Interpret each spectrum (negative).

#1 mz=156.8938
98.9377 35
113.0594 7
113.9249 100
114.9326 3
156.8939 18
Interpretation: Reads as inorganic or metal-containing ion. Estimated probability 0.80. The spectrum may be mixed. RT 7.0 min. Energy setting: 21.5.

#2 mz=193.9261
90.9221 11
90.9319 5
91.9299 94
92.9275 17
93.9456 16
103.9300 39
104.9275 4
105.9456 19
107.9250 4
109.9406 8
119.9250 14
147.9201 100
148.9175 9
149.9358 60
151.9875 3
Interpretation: Reads as inorganic or metal-containing ion. Estimated probability 0.80. RT 7.0 min. Energy setting: 21.5.

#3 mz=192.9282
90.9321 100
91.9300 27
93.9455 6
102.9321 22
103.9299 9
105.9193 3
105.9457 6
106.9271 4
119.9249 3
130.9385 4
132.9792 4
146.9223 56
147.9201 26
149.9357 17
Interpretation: Reads as inorganic or metal-containing ion. Estimated probability 0.80. RT 7.0 min. Energy setting: 21.5.

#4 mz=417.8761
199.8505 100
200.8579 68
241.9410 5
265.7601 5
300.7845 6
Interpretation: Reads as inorganic or metal-containing ion. Estimated probability 0.65. RT 7.1 min. Energy setting: 21.5.

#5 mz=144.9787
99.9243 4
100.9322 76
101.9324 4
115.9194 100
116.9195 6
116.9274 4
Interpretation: Reads as inorganic or metal-containing ion. Estimated probability 0.80. The spectrum may be mixed. RT 7.1 min. Energy setting: 21.5.

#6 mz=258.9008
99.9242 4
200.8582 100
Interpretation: Reads as inorganic or metal-containing ion. This scan alone may not settle the call. Estimated probability 0.78. RT 7.1 min. Energy setting: 21.5.

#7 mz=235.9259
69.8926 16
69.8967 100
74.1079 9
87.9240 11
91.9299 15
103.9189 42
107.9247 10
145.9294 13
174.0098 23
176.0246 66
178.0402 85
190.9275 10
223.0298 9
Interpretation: Reads as inorganic or metal-containing ion. Estimated probability 0.80. RT 7.1 min. Energy setting: 21.5.

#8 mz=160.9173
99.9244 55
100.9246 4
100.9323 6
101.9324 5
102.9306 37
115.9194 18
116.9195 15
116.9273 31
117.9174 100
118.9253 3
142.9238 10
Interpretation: Reads as inorganic or metal-containing ion. Estimated probability 0.80. The spectrum may be mixed. RT 7.1 min. Energy setting: 21.5.

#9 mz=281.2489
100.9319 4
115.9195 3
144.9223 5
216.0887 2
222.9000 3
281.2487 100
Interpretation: Tentative composition C18H33O2-. RT 7.1 min. Energy setting: 21.5.

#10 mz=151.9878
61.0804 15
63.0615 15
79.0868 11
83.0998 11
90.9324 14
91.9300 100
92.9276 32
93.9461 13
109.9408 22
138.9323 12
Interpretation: Reads as inorganic or metal-containing ion. Estimated probability 0.80. RT 7.1 min. Energy setting: 21.5.

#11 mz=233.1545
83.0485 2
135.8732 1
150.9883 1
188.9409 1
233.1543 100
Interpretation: Tentative composition C15H21O2-. This scan alone may not settle the call. RT 7.1 min. Energy setting: 21.5.

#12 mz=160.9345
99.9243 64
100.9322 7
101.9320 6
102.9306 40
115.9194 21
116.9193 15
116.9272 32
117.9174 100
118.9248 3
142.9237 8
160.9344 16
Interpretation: Reads as inorganic or metal-containing ion. Estimated probability 0.80. The spectrum may be mixed. RT 7.1 min. Energy setting: 21.5.

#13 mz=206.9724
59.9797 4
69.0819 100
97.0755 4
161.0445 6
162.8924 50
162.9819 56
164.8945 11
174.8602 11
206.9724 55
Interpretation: Reads as inorganic or metal-containing ion. Estimated probability 0.80. The spectrum may be mixed. RT 7.1 min. Energy setting: 21.5.

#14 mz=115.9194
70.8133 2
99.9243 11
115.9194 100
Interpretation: Reads as inorganic or metal-containing ion. This scan alone may not settle the call. Estimated probability 0.78. RT 7.1 min. Energy setting: 21.5.

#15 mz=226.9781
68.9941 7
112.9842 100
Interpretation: Reads as inorganic or metal-containing ion. This scan alone may not settle the call. Estimated probability 0.78. RT 7.1 min. Energy setting: 21.5.

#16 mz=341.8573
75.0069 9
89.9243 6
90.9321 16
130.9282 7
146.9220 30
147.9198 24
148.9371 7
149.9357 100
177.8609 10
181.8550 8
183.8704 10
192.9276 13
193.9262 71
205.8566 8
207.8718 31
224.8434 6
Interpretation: Reads as inorganic or metal-containing ion. Estimated probability 0.80. RT 7.1 min. Energy setting: 21.5.

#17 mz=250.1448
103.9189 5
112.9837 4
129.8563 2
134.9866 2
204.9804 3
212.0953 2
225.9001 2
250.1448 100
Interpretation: Reads as inorganic or metal-containing ion. Estimated probability 0.80. RT 7.1 min. Energy setting: 21.5.

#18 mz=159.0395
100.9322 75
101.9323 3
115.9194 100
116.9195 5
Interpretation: Reads as inorganic or metal-containing ion. Estimated probability 0.80. The spectrum may be mixed. RT 7.1 min. Energy setting: 21.5.

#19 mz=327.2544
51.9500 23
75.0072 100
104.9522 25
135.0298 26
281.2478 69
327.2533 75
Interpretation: Composition C19H35O4-; not identified further. RT 7.1 min. Energy setting: 21.5.

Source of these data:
Organism: Solanum lycopersicum
Instrument: Thermo Q Exactive Plus Orbitrap
Run details: extract: isopropanol/chloroform/methanol lipid extraction; material: roots; treatment: hypoxia (48 h waterlogging); method: C30 reversed phase, negative mode; strain: Moneymaker; chromatography: Reversed phase; Thermo Accucore C30 (150 x 2.1mm,2.6um)
Data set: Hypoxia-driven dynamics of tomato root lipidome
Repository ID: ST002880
